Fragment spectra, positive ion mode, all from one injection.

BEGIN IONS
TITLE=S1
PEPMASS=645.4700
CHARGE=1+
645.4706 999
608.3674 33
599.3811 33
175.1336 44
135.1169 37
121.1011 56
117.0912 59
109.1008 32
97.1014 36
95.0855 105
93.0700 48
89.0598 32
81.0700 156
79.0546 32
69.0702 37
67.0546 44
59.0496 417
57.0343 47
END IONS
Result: Candidate ion formulas, none certain: C39H65O7+ (88% of fragment height). By mass alone: 135.1169 C10H15+, 121.1011 C9H13+, 109.1008 C8H13+, 97.1014 C7H13+, 95.0855 C7H11+, 93.0700 C7H9+, 89.0598 C4H9O2+, 81.0700 C6H9+, 79.0546 C6H7+, 69.0702 C5H9+, 67.0546 C5H7+, 59.0496 C3H7O+, 57.0343 C3H5O+. Eluted at 335 s.

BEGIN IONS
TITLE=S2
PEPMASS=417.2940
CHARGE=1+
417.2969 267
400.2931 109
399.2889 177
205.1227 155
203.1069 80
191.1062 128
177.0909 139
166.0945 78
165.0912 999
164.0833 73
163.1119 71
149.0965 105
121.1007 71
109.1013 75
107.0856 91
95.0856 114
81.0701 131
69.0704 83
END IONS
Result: Candidate ion formulas, none certain: C21H41N2O6+ (94% of fragment height). By mass alone: 109.1013 C8H13+, 107.0856 C8H11+, 95.0856 C7H11+, 81.0701 C6H9+, 69.0704 C5H9+. Eluted at 335 s.

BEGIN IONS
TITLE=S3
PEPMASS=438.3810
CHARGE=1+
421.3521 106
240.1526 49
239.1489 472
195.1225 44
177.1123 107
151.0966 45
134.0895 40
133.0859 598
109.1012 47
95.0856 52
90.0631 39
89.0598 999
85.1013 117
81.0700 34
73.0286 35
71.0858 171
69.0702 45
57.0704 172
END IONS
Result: C23H52NO6+; most likely C23H48O6 as [M+NH4]+. No structure assigned. Class: Organooxygen compounds. Eluted at 336 s.
Annotated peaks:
57.0704: C4H9+
69.0702: C5H9+
71.0858: C5H11+
85.1013: C6H13+
95.0856: C7H11+
109.1012: C8H13+
151.0966: C6H15O4+
195.1225: C8H19O5+
239.1489: C10H23O6+
421.3521: C23H49O6+
Candidates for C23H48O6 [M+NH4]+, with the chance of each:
2-[2-[2-[2-(2-tridecoxyethoxy)ethoxy]ethoxy]ethoxy]ethanol, CCCCCCCCCCCCCOCCOCCOCCOCCOCCO, p=0.13
CCCCCCCCCCCC(C)OCCOCCOCCOCCOCCO (in silico), p=0.08
CCCCCCCC(CCCCC)OCCOCCOCCOCCOCCO, p=0.03
something else, p=0.76

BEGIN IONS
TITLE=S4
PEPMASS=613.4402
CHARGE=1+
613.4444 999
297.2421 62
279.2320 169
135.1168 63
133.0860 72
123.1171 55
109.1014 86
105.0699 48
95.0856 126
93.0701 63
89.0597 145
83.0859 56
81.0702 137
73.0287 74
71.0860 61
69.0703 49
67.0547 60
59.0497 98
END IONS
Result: C36H62NaO6+; most likely C36H62O6 as [M+Na]+. No structure assigned. Eluted at 336 s.
Annotated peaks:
59.0497: C3H7O+
67.0547: C5H7+
69.0703: C5H9+
71.0860: C5H11+
73.0287: C3H5O2+
81.0702: C6H9+
83.0859: C6H11+
93.0701: C7H9+
95.0856: C7H11+
105.0699: C8H9+
109.1014: C8H13+
123.1171: C9H15+
135.1168: C10H15+
279.2320: C18H31O2+
613.4444: C36H62NaO6+ (precursor)

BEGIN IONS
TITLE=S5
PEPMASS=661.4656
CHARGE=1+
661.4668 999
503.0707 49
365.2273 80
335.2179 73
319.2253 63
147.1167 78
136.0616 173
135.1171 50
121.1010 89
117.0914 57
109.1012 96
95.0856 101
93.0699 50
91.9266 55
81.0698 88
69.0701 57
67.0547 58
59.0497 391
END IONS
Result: Ion formula probably C37H66NaO8+. Another ion of the same compound would help confirm this. Eluted at 337 s.
Annotated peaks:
59.0497: C3H7O+
67.0547: C5H7+
69.0701: C5H9+
81.0698: C6H9+
93.0699: C7H9+
95.0856: C7H11+
109.1012: C8H13+
117.0914: C6H13O2+
121.1010: C9H13+
135.1171: C10H15+
147.1167: C11H15+
335.2179: C18H32NaO4+
365.2273: C19H34NaO5+
661.4668: C37H66NaO8+ (precursor)

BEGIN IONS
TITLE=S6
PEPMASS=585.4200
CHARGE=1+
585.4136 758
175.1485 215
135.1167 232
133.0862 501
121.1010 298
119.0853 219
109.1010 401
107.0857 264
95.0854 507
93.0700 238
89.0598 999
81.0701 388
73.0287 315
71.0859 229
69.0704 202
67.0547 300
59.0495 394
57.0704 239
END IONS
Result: Candidate ion formulas, none certain: C29H61O11+ (100% of fragment height). By mass alone: 135.1167 C10H15+, 121.1010 C9H13+, 119.0853 C9H11+, 109.1010 C8H13+, 107.0857 C8H11+, 95.0854 C7H11+, 93.0700 C7H9+, 89.0598 C4H9O2+, 81.0701 C6H9+, 73.0287 C3H5O2+, 71.0859 C5H11+, 69.0704 C5H9+, 67.0547 C5H7+, 59.0495 C3H7O+, 57.0704 C4H9+. Possible markers: 89.0598 (polyethylene glycol unit). Eluted at 338 s.

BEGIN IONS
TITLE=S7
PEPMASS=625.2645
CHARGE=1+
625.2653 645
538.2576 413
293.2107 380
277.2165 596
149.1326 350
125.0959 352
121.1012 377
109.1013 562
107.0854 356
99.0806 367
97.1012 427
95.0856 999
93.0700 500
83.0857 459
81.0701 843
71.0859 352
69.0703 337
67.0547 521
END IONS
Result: Candidate ion formulas, none certain: C34H41O11+ (100% of fragment height). By mass alone: 149.1326 C11H17+, 121.1012 C9H13+, 109.1013 C8H13+, 107.0854 C8H11+, 97.1012 C7H13+, 95.0856 C7H11+, 93.0700 C7H9+, 83.0857 C6H11+, 81.0701 C6H9+, 71.0859 C5H11+, 69.0703 C5H9+, 67.0547 C5H7+. Eluted at 339 s.

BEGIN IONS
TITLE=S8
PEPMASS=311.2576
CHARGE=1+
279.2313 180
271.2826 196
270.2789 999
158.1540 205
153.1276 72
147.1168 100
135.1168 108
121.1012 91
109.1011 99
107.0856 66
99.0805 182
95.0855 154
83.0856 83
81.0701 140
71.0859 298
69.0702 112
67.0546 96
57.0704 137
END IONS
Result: Ion formula C19H35O3+; adduct and structure open. Eluted at 340 s.
Annotated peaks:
57.0704: C4H9+
67.0546: C5H7+
69.0702: C5H9+
71.0859: C5H11+
81.0701: C6H9+
83.0856: C6H11+
95.0855: C7H11+
99.0805: C6H11O+
107.0856: C8H11+
109.1011: C8H13+
121.1012: C9H13+
135.1168: C10H15+
147.1168: C11H15+
153.1276: C10H17O+
279.2313: C18H31O2+

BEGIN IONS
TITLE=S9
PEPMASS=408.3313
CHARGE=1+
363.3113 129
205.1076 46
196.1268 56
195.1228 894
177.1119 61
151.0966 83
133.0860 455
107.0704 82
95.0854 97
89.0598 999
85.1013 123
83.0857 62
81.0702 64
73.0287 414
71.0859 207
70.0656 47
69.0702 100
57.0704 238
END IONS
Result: [M+NH4]+ of C21H42O6; a weak lead is 2-[2-[2-(2-dodecoxyethoxy)ethoxy]ethoxy]ethyl formate, CCCCCCCCCCCCOCCOCCOCCOCCOC=O or something close to it. Eluted at 340 s.
Annotated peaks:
57.0704: C4H9+
69.0702: C5H9+
71.0859: C5H11+
73.0287: C3H5O2+
81.0702: C6H9+
83.0857: C6H11+
85.1013: C6H13+
95.0854: C7H11+
107.0704: C4H11O3+
151.0966: C6H15O4+
195.1228: C8H19O5+
205.1076: C9H17O5+
363.3113: C20H43O5+
Candidates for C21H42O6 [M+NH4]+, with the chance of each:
2-[2-[2-(2-dodecoxyethoxy)ethoxy]ethoxy]ethyl formate, CCCCCCCCCCCCOCCOCCOCCOCCOC=O, p=0.69
something else, p=0.31

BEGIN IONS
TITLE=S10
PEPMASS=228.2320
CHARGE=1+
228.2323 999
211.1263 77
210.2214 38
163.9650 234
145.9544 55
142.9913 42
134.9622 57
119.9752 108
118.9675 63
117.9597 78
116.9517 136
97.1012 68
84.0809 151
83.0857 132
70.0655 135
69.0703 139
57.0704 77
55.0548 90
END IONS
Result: C14H30NO+; most likely C14H29NO as [M+H]+. No structure assigned. Eluted at 340 s.
Annotated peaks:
55.0548: C4H7+
57.0704: C4H9+
69.0703: C5H9+
70.0655: C4H8N+
83.0857: C6H11+
84.0809: C5H10N+
97.1012: C7H13+
210.2214: C14H28N+
228.2323: C14H30NO+ (precursor)

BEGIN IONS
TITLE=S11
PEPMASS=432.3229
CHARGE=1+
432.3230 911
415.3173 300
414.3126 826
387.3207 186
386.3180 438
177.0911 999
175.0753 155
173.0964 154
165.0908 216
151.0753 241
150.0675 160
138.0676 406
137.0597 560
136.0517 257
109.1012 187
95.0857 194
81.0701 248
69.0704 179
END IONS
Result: Candidate ion formulas, none certain: C25H42N3O3+ (96% of fragment height). The first would be C25H41N3O3 as [M+H]+. If C25H42N3O3+: main product ions: 414.3126 C25H40N3O2+, 386.3180 C24H40N3O+, 177.0911 C11H13O2+, 175.0753 C11H11O2+, 173.0964 C12H13O+, 165.0908 C10H13O2+, 151.0753 C9H11O2+, 137.0597 C8H9O2+, 109.1012 C8H13+, 95.0857 C7H11+, 81.0701 C6H9+, 69.0704 C5H9+. Mass differences fit H2O to 414.3126, CH2O2 to 386.3180. Eluted at 340 s.

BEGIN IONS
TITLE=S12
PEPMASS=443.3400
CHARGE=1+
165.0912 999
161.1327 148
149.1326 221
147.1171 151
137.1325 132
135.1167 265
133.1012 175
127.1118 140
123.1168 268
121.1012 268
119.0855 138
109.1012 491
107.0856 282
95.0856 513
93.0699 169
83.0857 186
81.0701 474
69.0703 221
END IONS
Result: By mass alone: 161.1327 C12H17+, 149.1326 C11H17+, 147.1171 C11H15+, 137.1325 C10H17+, 135.1167 C10H15+, 133.1012 C10H13+, 123.1168 C9H15+, 121.1012 C9H13+, 119.0855 C9H11+, 109.1012 C8H13+, 107.0856 C8H11+, 95.0856 C7H11+, 93.0699 C7H9+, 83.0857 C6H11+, 81.0701 C6H9+, 69.0703 C5H9+. Eluted at 340 s.

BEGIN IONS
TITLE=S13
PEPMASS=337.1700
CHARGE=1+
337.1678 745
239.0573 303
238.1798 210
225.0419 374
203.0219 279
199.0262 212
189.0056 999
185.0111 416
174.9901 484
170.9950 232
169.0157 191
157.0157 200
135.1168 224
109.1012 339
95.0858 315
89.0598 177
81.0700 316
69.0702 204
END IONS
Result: By mass alone: 135.1168 C10H15+, 109.1012 C8H13+, 95.0858 C7H11+, 89.0598 C4H9O2+, 81.0700 C6H9+, 69.0702 C5H9+. Possible markers: 89.0598 (polyethylene glycol unit). Eluted at 340 s.

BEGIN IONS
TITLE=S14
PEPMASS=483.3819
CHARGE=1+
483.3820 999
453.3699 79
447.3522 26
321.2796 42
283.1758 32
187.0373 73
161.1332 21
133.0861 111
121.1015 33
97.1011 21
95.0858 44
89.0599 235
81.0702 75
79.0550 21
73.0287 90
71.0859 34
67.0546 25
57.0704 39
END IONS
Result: C30H52NaO3+; most likely C30H52O3 as [M+Na]+. No structure assigned. This scan alone may not settle the call. Eluted at 341 s.
Annotated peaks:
57.0704: C4H9+
67.0546: C5H7+
71.0859: C5H11+
73.0287: C3H5O2+
79.0550: C6H7+
81.0702: C6H9+
95.0858: C7H11+
97.1011: C7H13+
121.1015: C9H13+
161.1332: C12H17+
187.0373: C9H8NaO3+
321.2796: C21H37O2+
453.3699: C29H50NaO2+
483.3820: C30H52NaO3+ (precursor)

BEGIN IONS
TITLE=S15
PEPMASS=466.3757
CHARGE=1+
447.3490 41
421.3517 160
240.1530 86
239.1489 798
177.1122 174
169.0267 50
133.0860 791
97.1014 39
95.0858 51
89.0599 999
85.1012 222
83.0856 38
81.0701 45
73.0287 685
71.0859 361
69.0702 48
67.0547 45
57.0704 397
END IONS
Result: C24H52NO7+; most likely C24H48O7 as [M+NH4]+. No structure assigned. This scan alone may not settle the call. Eluted at 341 s.
Annotated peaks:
57.0704: C4H9+
67.0547: C5H7+
69.0702: C5H9+
71.0859: C5H11+
73.0287: C3H5O2+
81.0701: C6H9+
85.1012: C6H13+
95.0858: C7H11+
239.1489: C10H23O6+
421.3517: C23H49O6+
Candidates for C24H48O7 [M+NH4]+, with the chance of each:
CCCCCCCCCCCCCC(=O)OCCOCCOCCOCCOCCO, p=0.05
CCCCCCCCCCCCCOCCOCCOCCOCCOCCOC=O (in silico), p=0.05
CCCCCCCCCCCCOCCOCCOCCOCCOCCOC(C)=O, p=0.03
something else, p=0.87

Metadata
Organism or sample type: Mus musculus
Mass spectrometer: Q Exactive
Preparation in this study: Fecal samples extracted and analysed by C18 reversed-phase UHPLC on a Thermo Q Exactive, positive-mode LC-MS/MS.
Run details: medium: regular chow diet; time: day 4 of sleep disruption; material: feces; method: C18 RP UHPLC, Q Exactive, positive mode; strain: C57BL/6N; latitude and longitude as deposited: 42.06 N, 87.67 W; treatment: control (no sleep disruption)
Title: ONR MouseStudy
Accession: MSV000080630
